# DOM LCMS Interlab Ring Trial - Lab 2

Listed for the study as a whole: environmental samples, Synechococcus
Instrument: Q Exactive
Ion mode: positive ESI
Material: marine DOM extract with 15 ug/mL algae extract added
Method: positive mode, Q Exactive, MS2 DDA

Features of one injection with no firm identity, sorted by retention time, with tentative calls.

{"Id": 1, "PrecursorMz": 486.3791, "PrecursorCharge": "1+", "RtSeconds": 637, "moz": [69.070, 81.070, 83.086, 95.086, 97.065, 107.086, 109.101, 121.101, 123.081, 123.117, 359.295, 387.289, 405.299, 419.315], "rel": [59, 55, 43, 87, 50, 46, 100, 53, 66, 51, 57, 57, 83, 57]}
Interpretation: Best ion formula, uncertain: C27H52NO6+. (p = 0.86).
Assigned peaks: m/z 419.315 C26H43O4+ loss of CH9NO2; m/z 405.299 C25H41O4+ loss of C2H11NO2; m/z 387.289 C25H39O3+ loss of C2H13NO3; m/z 359.295 C24H39O2+; m/z 123.117 C9H15+; m/z 109.101 C8H13+; m/z 107.086 C8H11+; m/z 97.065 C6H9O+; m/z 95.086 C7H11+; m/z 83.086 C6H11+; m/z 81.070 C6H9+; m/z 69.070 C5H9+

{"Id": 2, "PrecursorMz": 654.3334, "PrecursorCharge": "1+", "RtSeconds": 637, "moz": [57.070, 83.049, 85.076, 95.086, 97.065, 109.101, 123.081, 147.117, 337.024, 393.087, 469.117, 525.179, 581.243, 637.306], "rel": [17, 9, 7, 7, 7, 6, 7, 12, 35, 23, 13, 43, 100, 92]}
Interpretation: Tentatively CC(C)(C)c1ccc(OP2(=O)OCC3(CO2)COP(=O)(Oc2ccc(C(C)(C)C)cc2C(C)(C)C)OC3)c(C(C)(C)C)c1 (C33H50O8P2, [M+NH4]+). (p = 0.63).
Assigned peaks: m/z 637.306 C33H51O8P2+ loss of NH3; m/z 581.243 C29H43O8P2+ loss of C4H11N; m/z 525.179 C25H35O8P2+; m/z 469.117 C21H27O8P2+; m/z 393.087 C15H23O8P2+; m/z 337.024 C11H15O8P2+; m/z 147.117 C11H15+; m/z 109.101 C8H13+; m/z 97.065 C6H9O+; m/z 95.086 C7H11+; m/z 83.049 C5H7O+; m/z 57.070 C4H9+
Structure candidates for C33H50O8P2 [M+NH4]+, most likely first: CC(C)(C)c1ccc(OP2(=O)OCC3(CO2)COP(=O)(Oc2ccc(C(C)(C)C)cc2C(C)(C)C)OC3)c(C(C)(C)C)c1 0.63; other 0.37

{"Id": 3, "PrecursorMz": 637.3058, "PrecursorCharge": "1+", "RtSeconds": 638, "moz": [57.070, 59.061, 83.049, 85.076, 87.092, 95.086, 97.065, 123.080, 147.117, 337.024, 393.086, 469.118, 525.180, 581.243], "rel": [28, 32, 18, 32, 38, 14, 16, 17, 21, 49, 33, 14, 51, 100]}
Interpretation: Tentatively CC(C)(C)c1ccc(OP2(=O)OCC3(CO2)COP(=O)(Oc2ccc(C(C)(C)C)cc2C(C)(C)C)OC3)c(C(C)(C)C)c1 (C33H50O8P2, [M+H]+). A better scan would help confirm this. (p = 0.60).
Assigned peaks: m/z 581.243 C29H43O8P2+ loss of C4H8; m/z 525.180 C25H35O8P2+; m/z 469.118 C21H27O8P2+; m/z 393.086 C15H23O8P2+; m/z 337.024 C11H15O8P2+; m/z 147.117 C11H15+; m/z 97.065 C6H9O+; m/z 95.086 C7H11+; m/z 83.049 C5H7O+; m/z 57.070 C4H9+
Structure candidates for C33H50O8P2 [M+H]+, most likely first: CC(C)(C)c1ccc(OP2(=O)OCC3(CO2)COP(=O)(Oc2ccc(C(C)(C)C)cc2C(C)(C)C)OC3)c(C(C)(C)C)c1 0.60; other 0.40

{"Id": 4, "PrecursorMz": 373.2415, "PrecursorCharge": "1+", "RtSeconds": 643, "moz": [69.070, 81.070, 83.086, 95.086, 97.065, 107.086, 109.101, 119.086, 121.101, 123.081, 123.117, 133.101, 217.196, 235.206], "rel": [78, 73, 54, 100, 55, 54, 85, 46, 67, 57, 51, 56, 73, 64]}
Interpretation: Low-mass fragments fit 133.101 C10H13+, 123.117 C9H15+, 119.086 C9H11+, 109.101 C8H13+, 107.086 C8H11+, 97.065 C6H9O+, 95.086 C7H11+, 83.086 C6H11+, 81.070 C6H9+, 69.070 C5H9+. Candidate ion formulas, none certain: C20H37O4S+ (score 0.48, explains 96%). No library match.

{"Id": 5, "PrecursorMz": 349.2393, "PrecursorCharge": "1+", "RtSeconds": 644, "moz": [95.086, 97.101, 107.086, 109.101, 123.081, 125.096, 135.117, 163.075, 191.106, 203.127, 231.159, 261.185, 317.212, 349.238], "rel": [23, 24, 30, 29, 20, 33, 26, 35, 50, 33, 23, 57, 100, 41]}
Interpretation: C21H33O4+; most likely C21H32O4 as [M+H]+. No structure assigned. (p = 0.88).
Assigned peaks: m/z 349.238 precursor; m/z 317.212 C20H29O3+ loss of CH4O; m/z 261.185 C17H25O2+ loss of C4H8O2; m/z 231.159 C12H23O4+; m/z 203.127 C10H19O4+; m/z 191.106 C12H15O2+; m/z 163.075 C10H11O2+; m/z 135.117 C10H15+; m/z 125.096 C8H13O+; m/z 109.101 C8H13+; m/z 107.086 C8H11+; m/z 97.101 C7H13+; m/z 95.086 C7H11+

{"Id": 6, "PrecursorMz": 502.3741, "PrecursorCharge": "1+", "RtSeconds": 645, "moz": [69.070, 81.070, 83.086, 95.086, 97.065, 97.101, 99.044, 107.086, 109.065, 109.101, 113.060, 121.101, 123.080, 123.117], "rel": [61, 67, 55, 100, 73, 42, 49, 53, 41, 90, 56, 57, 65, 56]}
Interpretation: Candidate ion formulas, none certain: C27H52NO7+ (score 0.83, explains 100%). Under C27H52NO7+: assigned ions: 123.117 C9H15+, 113.060 C6H9O2+, 109.101 C8H13+, 109.065 C7H9O+, 107.086 C8H11+, 99.044 C5H7O2+, 97.101 C7H13+, 97.065 C6H9O+, 95.086 C7H11+, 83.086 C6H11+, 81.070 C6H9+, 69.070 C5H9+. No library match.

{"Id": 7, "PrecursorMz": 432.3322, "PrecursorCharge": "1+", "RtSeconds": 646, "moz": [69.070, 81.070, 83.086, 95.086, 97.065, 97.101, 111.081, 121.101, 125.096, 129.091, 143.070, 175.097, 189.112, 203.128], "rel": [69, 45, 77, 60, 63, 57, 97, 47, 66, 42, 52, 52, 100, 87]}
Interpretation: C23H46NO6+; most likely C23H42O6 as [M+NH4]+. No structure assigned. (p = 0.86).
Assigned peaks: m/z 203.128 C10H19O4+; m/z 189.112 C9H17O4+; m/z 175.097 C8H15O4+; m/z 143.070 C7H11O3+; m/z 129.091 C7H13O2+; m/z 125.096 C8H13O+; m/z 111.081 C7H11O+; m/z 97.101 C7H13+; m/z 97.065 C6H9O+; m/z 95.086 C7H11+; m/z 83.086 C6H11+; m/z 81.070 C6H9+; m/z 69.070 C5H9+

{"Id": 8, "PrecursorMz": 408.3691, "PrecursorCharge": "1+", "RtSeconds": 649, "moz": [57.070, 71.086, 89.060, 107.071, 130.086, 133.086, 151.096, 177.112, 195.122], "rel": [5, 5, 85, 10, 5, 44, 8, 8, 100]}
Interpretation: Tentatively 2-[2-[2-(2-tetradecoxyethoxy)ethoxy]ethoxy]ethanol, CCCCCCCCCCCCCCOCCOCCOCCOCCO or a related isomer (C22H46O5, [M+NH4]+). Class: Organooxygen compounds. (p = 0.64).
Assigned peaks: m/z 195.122 C8H19O5+; m/z 151.096 C6H15O4+; m/z 107.071 C4H11O3+; m/z 71.086 C5H11+; m/z 57.070 C4H9+
Structure candidates for C22H46O5 [M+NH4]+, most likely first: 2-[2-[2-(2-tetradecoxyethoxy)ethoxy]ethoxy]ethanol, CCCCCCCCCCCCCCOCCOCCOCCOCCO 0.64; other 0.36

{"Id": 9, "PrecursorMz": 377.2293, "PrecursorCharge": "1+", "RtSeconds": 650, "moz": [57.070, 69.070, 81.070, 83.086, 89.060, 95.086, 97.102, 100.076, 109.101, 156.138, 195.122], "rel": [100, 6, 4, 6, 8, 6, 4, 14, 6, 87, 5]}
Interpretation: Candidate ion formulas, none certain: C17H33N2O7+ (score 0.60, explains 100%). Under C17H33N2O7+: assigned ions: 195.122 C8H19O5+, 156.138 C9H18NO+, 109.101 C8H13+, 100.076 C5H10NO+, 97.102 C7H13+, 95.086 C7H11+, 89.060 C4H9O2+, 83.086 C6H11+, 81.070 C6H9+, 69.070 C5H9+, 57.070 C4H9+. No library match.

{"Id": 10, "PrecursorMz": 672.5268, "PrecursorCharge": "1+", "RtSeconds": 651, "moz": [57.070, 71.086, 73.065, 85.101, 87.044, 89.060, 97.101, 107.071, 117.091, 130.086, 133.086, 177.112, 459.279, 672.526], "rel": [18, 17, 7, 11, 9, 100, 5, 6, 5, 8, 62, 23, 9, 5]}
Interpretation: C34H74NO11+; most likely C34H70O11 as [M+NH4]+. No structure assigned. Class: Organooxygen compounds. (p = 0.74).
Assigned peaks: m/z 672.526 precursor; m/z 459.279 C20H43O11+; m/z 177.112 C8H17O4+; m/z 133.086 C6H13O3+; m/z 117.091 C6H13O2+; m/z 107.071 C4H11O3+; m/z 97.101 C7H13+; m/z 89.060 C4H9O2+; m/z 87.044 C4H7O2+; m/z 85.101 C6H13+; m/z 73.065 C4H9O+; m/z 71.086 C5H11+; m/z 57.070 C4H9+
Structure candidates for C34H70O11 [M+NH4]+, most likely first: CCCCCCCCCCCCCCOCCOCCOCCOCCOCCOCCOCCOCCOCCOCCO 0.38; CCCCCCCOCCOCCOCCOCCOCCOCCOCCOCCOCCOCCOCCCCCCC 0.14; CCCCCCCCOCCOCCOCCOCCOCCOCCOCCOCCOCCOCCOCCCCCC 0.05; other 0.43

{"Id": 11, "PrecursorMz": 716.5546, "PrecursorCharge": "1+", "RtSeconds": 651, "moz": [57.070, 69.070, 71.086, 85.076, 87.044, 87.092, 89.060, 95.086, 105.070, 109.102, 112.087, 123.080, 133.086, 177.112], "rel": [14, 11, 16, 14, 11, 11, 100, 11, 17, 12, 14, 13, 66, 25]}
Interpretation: Best ion formula, uncertain: C36H78NO12+. (p = 0.57).
Assigned peaks: m/z 177.112 C8H17O4+; m/z 133.086 C6H13O3+; m/z 109.102 C8H13+; m/z 105.070 C8H9+; m/z 95.086 C7H11+; m/z 89.060 C4H9O2+; m/z 87.044 C4H7O2+; m/z 71.086 C5H11+; m/z 69.070 C5H9+; m/z 57.070 C4H9+
Structure candidates for C36H74O12 [M+NH4]+, most likely first: CCCCCCCCCCCCCCOCCOCCOCCOCCOCCOCCOCCOCCOCCOCCOCCO 0.29; CCCCCCCCCCCCOCC(CC)OCCOCCOCCOCCOCCOCCOCCOCCOCCOCCO 0.03; other 0.68

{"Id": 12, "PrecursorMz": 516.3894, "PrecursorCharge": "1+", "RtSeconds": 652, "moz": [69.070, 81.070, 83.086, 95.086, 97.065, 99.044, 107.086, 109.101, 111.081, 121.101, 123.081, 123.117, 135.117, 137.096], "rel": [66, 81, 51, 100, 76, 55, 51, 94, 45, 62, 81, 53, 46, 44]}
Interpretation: Best ion formula, uncertain: C28H54NO7+.
Assigned peaks: m/z 137.096 C9H13O+; m/z 135.117 C10H15+; m/z 123.117 C9H15+; m/z 111.081 C7H11O+; m/z 109.101 C8H13+; m/z 107.086 C8H11+; m/z 99.044 C5H7O2+; m/z 97.065 C6H9O+; m/z 95.086 C7H11+; m/z 83.086 C6H11+; m/z 81.070 C6H9+; m/z 69.070 C5H9+

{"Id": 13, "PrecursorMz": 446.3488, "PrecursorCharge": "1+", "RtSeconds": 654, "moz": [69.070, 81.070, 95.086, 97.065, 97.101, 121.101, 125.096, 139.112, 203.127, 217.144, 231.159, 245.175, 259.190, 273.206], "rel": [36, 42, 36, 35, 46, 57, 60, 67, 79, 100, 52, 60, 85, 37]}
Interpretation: C24H48NO6+; most likely C24H44O6 as [M+NH4]+. No structure assigned. Class: Fatty Acyls. (p = 0.87).
Assigned peaks: m/z 273.206 C15H29O4+; m/z 259.190 C14H27O4+; m/z 245.175 C13H25O4+; m/z 231.159 C12H23O4+; m/z 217.144 C11H21O4+; m/z 203.127 C10H19O4+; m/z 139.112 C9H15O+; m/z 125.096 C8H13O+; m/z 97.101 C7H13+; m/z 97.065 C6H9O+; m/z 95.086 C7H11+; m/z 81.070 C6H9+; m/z 69.070 C5H9+

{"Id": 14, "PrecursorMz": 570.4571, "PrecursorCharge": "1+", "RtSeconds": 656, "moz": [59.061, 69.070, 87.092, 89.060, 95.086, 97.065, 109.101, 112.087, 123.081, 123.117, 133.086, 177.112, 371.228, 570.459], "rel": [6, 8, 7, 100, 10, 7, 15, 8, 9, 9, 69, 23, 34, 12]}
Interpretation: Best ion formula, uncertain: C29H64NO9+. This spectrum alone may not be enough to confirm it. (p = 0.79).
Assigned peaks: m/z 570.459 precursor; m/z 371.228 C16H35O9+; m/z 177.112 C8H17O4+; m/z 133.086 C6H13O3+; m/z 123.117 C9H15+; m/z 109.101 C8H13+; m/z 97.065 C6H9O+; m/z 95.086 C7H11+; m/z 89.060 C4H9O2+; m/z 69.070 C5H9+
Structure candidates for C29H60O9 [M+NH4]+, most likely first: CCCCCCCCCCCCCOCCOCCOCCOCCOCCOCCOCCOCCO 0.15; other 0.85

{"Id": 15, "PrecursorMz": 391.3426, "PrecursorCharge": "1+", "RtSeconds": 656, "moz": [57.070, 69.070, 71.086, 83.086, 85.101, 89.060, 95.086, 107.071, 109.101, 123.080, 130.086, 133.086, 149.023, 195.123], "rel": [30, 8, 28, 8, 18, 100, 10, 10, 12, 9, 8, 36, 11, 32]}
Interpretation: Tentatively 2-[2-[2-(2-tetradecoxyethoxy)ethoxy]ethoxy]ethanol, CCCCCCCCCCCCCCOCCOCCOCCOCCO or a related isomer (C22H46O5, [M+H]+). Class: Organooxygen compounds. (p = 0.61).
Assigned peaks: m/z 195.123 C8H19O5+; m/z 109.101 C8H13+; m/z 107.071 C4H11O3+; m/z 95.086 C7H11+; m/z 85.101 C6H13+; m/z 83.086 C6H11+; m/z 71.086 C5H11+; m/z 69.070 C5H9+; m/z 57.070 C4H9+
Structure candidates for C22H46O5 [M+H]+, most likely first: 2-[2-[2-(2-tetradecoxyethoxy)ethoxy]ethoxy]ethanol, CCCCCCCCCCCCCCOCCOCCOCCOCCO 0.61; other 0.39

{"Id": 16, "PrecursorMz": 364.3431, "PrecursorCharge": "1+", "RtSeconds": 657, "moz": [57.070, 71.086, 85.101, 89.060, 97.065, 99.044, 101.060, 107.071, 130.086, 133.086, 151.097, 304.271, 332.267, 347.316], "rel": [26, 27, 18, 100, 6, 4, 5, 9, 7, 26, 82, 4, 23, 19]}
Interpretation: Tentatively 2-[2-(2-tetradecoxyethoxy)ethoxy]ethanol, CCCCCCCCCCCCCCOCCOCCOCCO or a related isomer (C20H42O4, [M+NH4]+). Class: Organooxygen compounds. (p = 0.62).
Assigned peaks: m/z 347.316 C20H43O4+ loss of NH3; m/z 151.097 C6H15O4+; m/z 107.071 C4H11O3+; m/z 101.060 C5H9O2+; m/z 99.044 C5H7O2+; m/z 97.065 C6H9O+; m/z 85.101 C6H13+; m/z 71.086 C5H11+; m/z 57.070 C4H9+
Structure candidates for C20H42O4 [M+NH4]+, most likely first: 2-[2-(2-tetradecoxyethoxy)ethoxy]ethanol, CCCCCCCCCCCCCCOCCOCCOCCO 0.62; other 0.38

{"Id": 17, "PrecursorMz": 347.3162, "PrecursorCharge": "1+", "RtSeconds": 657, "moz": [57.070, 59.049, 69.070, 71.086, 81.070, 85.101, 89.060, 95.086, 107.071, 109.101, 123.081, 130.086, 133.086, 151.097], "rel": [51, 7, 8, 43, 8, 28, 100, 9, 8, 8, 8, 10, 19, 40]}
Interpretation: Tentatively 2-[2-(2-tetradecoxyethoxy)ethoxy]ethanol, CCCCCCCCCCCCCCOCCOCCOCCO or a related isomer (C20H42O4, [M+H]+). Class: Organooxygen compounds. (p = 0.52).
Assigned peaks: m/z 151.097 C6H15O4+; m/z 109.101 C8H13+; m/z 107.071 C4H11O3+; m/z 95.086 C7H11+; m/z 85.101 C6H13+; m/z 81.070 C6H9+; m/z 71.086 C5H11+; m/z 69.070 C5H9+; m/z 59.049 C3H7O+; m/z 57.070 C4H9+
Structure candidates for C20H42O4 [M+H]+, most likely first: 2-[2-(2-tetradecoxyethoxy)ethoxy]ethanol, CCCCCCCCCCCCCCOCCOCCOCCO 0.52; other 0.48

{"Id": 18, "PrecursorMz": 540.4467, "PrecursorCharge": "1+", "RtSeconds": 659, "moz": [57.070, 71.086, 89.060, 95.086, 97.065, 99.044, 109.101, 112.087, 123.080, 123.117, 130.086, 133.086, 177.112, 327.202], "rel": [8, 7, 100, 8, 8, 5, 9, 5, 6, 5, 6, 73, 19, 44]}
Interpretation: Tentatively CCCCCCCCCCCCCCOCCOCCOCCOCCOCCOCCOCCO or a related isomer (C28H58O8, [M+NH4]+). (p = 0.57).
Assigned peaks: m/z 327.202 C14H31O8+; m/z 123.117 C9H15+; m/z 109.101 C8H13+; m/z 99.044 C5H7O2+; m/z 97.065 C6H9O+; m/z 95.086 C7H11+; m/z 71.086 C5H11+; m/z 57.070 C4H9+
Structure candidates for C28H58O8 [M+NH4]+, most likely first: CCCCCCCCCCCCCCOCCOCCOCCOCCOCCOCCOCCO 0.57; other 0.43

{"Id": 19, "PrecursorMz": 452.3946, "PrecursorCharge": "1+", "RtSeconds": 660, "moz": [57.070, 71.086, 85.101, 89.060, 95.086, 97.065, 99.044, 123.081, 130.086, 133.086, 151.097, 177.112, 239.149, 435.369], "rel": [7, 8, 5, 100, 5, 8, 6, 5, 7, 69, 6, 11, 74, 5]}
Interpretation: Likely CCCCCCCCCCCCCCOCCOCCOCCOCCOCCO or a close isomer (C24H50O6, [M+NH4]+). (p = 0.73).
Assigned peaks: m/z 435.369 C24H51O6+ loss of NH3; m/z 239.149 C10H23O6+; m/z 151.097 C6H15O4+; m/z 99.044 C5H7O2+; m/z 97.065 C6H9O+; m/z 95.086 C7H11+; m/z 85.101 C6H13+; m/z 71.086 C5H11+; m/z 57.070 C4H9+
Structure candidates for C24H50O6 [M+NH4]+, most likely first: CCCCCCCCCCCCCCOCCOCCOCCOCCOCCO 0.73; other 0.27

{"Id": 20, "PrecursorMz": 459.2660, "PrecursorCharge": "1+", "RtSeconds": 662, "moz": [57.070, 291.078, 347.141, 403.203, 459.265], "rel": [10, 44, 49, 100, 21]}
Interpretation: Best ion formula, uncertain: C27H40O4P+. (p = 0.54).
Assigned peaks: m/z 459.265 precursor; m/z 403.203 C23H32O4P+ loss of C4H8; m/z 347.141 C19H24O4P+; m/z 291.078 C15H16O4P+; m/z 57.070 C4H9+

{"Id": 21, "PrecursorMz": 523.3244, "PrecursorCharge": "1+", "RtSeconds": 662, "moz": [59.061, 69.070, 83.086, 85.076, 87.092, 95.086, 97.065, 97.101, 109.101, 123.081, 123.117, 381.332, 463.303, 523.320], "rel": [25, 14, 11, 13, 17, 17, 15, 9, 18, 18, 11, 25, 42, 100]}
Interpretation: Mass differences fit C2H4O2 to 463.303. Low-mass fragments fit 123.117 C9H15+, 109.101 C8H13+, 97.101 C7H13+, 97.065 C6H9O+, 95.086 C7H11+, 87.092 C4H11N2+, 85.076 C4H9N2+, 83.086 C6H11+, 69.070 C5H9+, 59.061 C2H7N2+. No confident formula. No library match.

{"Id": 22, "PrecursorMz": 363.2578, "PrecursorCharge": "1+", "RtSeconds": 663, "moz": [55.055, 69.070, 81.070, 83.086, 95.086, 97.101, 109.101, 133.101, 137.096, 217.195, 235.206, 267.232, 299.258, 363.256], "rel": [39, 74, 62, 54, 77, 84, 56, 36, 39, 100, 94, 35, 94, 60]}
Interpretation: Low-mass fragments fit 133.101 C10H13+, 109.101 C8H13+, 97.101 C7H13+, 95.086 C7H11+, 83.086 C6H11+, 81.070 C6H9+, 69.070 C5H9+, 55.055 C4H7+. Candidate ion formulas, none certain: C19H39O4S+ (score 0.18, explains 100%). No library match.

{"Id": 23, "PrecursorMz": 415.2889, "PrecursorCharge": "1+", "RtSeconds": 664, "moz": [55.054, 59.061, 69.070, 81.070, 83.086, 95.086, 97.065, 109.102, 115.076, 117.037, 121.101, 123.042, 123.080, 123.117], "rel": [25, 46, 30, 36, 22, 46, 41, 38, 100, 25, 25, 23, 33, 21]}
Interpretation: Best ion formula, uncertain: C23H43O4S+. (p = 0.64).
Assigned peaks: m/z 123.117 C9H15+; m/z 117.037 C5H9OS+; m/z 115.076 C6H11O2+; m/z 109.102 C8H13+; m/z 97.065 C6H9O+; m/z 95.086 C7H11+; m/z 83.086 C6H11+; m/z 81.070 C6H9+; m/z 69.070 C5H9+; m/z 55.054 C4H7+

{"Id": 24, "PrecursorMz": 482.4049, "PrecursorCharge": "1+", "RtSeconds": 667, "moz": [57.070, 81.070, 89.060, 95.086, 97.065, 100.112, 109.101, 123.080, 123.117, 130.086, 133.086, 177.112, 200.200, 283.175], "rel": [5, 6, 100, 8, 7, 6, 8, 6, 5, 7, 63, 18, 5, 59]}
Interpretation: C25H56NO7+; most likely C25H52O7 as [M+NH4]+. No structure assigned. Class: Organooxygen compounds. A better scan would help confirm this. (p = 0.86).
Assigned peaks: m/z 283.175 C12H27O7+; m/z 200.200 C12H26NO+; m/z 123.117 C9H15+; m/z 109.101 C8H13+; m/z 97.065 C6H9O+; m/z 95.086 C7H11+; m/z 81.070 C6H9+; m/z 57.070 C4H9+
Structure candidates for C25H52O7 [M+NH4]+, most likely first: CCCCCCCCCCCCCOCCOCCOCCOCCOCCOCCO 0.25; CCCCCCCCCCCC(C)OCCOCCOCCOCCOCCOCCO (in silico) 0.05; other 0.70

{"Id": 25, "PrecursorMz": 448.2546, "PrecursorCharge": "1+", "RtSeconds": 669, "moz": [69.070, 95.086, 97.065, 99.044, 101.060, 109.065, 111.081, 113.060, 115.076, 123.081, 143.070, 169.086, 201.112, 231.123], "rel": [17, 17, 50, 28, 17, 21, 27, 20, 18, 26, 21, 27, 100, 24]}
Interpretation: C21H38NO9+; most likely C21H34O9 as [M+NH4]+. No structure assigned. (p = 0.82).
Assigned peaks: m/z 231.123 C11H19O5+; m/z 201.112 C10H17O4+; m/z 169.086 C9H13O3+; m/z 143.070 C7H11O3+; m/z 115.076 C6H11O2+; m/z 113.060 C6H9O2+; m/z 111.081 C7H11O+; m/z 109.065 C7H9O+; m/z 101.060 C5H9O2+; m/z 99.044 C5H7O2+; m/z 97.065 C6H9O+; m/z 95.086 C7H11+; m/z 69.070 C5H9+

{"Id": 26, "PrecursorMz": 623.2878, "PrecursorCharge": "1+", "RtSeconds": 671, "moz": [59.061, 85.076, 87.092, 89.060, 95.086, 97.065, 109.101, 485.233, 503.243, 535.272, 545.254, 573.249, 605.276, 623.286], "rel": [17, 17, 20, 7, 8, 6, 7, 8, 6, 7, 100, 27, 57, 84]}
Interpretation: Best ion formula, uncertain: C36H39N4O6+. (p = 0.56).
Assigned peaks: m/z 623.286 precursor; m/z 605.276 C36H37N4O5+ loss of H2O; m/z 573.249 C35H33N4O4+ loss of CH6O2; m/z 545.254 C34H33N4O3+ loss of C2H6O3; m/z 535.272 C33H35N4O3+ loss of C3H4O3; m/z 109.101 C8H13+; m/z 97.065 C6H9O+; m/z 95.086 C7H11+; m/z 87.092 C4H11N2+; m/z 85.076 C4H9N2+; m/z 59.061 C2H7N2+

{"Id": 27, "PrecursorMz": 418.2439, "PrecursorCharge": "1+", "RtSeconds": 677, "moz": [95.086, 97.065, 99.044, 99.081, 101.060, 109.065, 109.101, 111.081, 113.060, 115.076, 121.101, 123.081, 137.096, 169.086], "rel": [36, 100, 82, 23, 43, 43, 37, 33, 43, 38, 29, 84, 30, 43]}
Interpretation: Best ion formula, uncertain: C20H36NO8+. (p = 0.80).
Assigned peaks: m/z 169.086 C9H13O3+; m/z 137.096 C9H13O+; m/z 115.076 C6H11O2+; m/z 113.060 C6H9O2+; m/z 111.081 C7H11O+; m/z 109.101 C8H13+; m/z 109.065 C7H9O+; m/z 101.060 C5H9O2+; m/z 99.081 C6H11O+; m/z 99.044 C5H7O2+; m/z 97.065 C6H9O+; m/z 95.086 C7H11+

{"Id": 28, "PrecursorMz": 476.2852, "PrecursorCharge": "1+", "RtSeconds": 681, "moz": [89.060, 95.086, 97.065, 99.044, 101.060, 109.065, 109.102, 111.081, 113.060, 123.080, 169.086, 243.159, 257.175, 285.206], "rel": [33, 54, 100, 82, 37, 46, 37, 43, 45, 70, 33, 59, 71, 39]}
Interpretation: Best ion formula, uncertain: C23H42NO9+. (p = 0.55).
Assigned peaks: m/z 285.206 C16H29O4+; m/z 257.175 C14H25O4+; m/z 243.159 C13H23O4+; m/z 169.086 C9H13O3+; m/z 113.060 C6H9O2+; m/z 111.081 C7H11O+; m/z 109.102 C8H13+; m/z 109.065 C7H9O+; m/z 101.060 C5H9O2+; m/z 99.044 C5H7O2+; m/z 97.065 C6H9O+; m/z 95.086 C7H11+; m/z 89.060 C4H9O2+

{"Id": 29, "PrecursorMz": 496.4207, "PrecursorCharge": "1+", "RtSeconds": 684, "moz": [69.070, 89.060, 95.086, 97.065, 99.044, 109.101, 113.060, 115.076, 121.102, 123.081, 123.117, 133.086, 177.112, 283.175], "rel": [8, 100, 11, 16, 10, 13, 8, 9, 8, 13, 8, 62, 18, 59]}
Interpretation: Best ion formula, uncertain: C26H58NO7+. (p = 0.67).
Assigned peaks: m/z 283.175 C12H27O7+; m/z 123.117 C9H15+; m/z 115.076 C6H11O2+; m/z 113.060 C6H9O2+; m/z 109.101 C8H13+; m/z 99.044 C5H7O2+; m/z 97.065 C6H9O+; m/z 95.086 C7H11+; m/z 69.070 C5H9+
Structure candidates for C26H54O7 [M+NH4]+, most likely first: 3,6,9,12,15,18-Hexaoxadotriacontan-1-ol, CCCCCCCCCCCCCCOCCOCCOCCOCCOCCOCCO 0.41; other 0.59
